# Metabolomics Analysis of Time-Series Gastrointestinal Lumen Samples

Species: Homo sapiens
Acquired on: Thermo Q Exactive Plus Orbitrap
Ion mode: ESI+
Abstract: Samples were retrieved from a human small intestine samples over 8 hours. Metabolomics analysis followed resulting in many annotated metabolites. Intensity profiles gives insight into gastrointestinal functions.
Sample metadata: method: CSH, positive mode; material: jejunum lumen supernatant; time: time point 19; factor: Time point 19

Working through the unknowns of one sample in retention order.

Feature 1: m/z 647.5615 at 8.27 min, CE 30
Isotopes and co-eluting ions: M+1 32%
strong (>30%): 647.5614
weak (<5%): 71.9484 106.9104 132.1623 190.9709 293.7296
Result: Reads as inorganic or metal-containing ion.

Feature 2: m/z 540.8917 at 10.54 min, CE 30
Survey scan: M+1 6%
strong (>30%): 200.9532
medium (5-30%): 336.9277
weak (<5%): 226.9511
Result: Reads as inorganic or metal-containing ion.

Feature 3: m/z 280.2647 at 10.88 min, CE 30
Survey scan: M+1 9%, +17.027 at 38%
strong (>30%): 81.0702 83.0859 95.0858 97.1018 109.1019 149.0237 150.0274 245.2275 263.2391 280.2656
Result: The ion is C18H34NO+.
Annotated peaks: 81.0702 C6H9+; 83.0859 C6H11+; 95.0858 C7H11+; 97.1018 C7H13+; 109.1019 C8H13+; 245.2275 C18H29+ (H2O + NH3 lost); 280.2656 C18H34NO+ (precursor)

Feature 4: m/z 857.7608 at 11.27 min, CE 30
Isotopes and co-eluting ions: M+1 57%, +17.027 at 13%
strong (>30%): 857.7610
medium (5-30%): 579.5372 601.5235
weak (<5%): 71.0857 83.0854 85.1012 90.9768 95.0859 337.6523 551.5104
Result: The ion is C53H102NaO6+. This scan alone may not settle the call.

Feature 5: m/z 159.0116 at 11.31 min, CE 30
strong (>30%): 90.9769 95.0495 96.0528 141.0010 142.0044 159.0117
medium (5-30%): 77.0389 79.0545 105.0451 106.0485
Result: Benzenesulfonic acid, O=S(=O)(O)c1ccccc1; C6H6O3S, [M+H]+. No standard was run. Some main peaks are unassigned, so the spectrum may be mixed. The spectrum may be mixed.
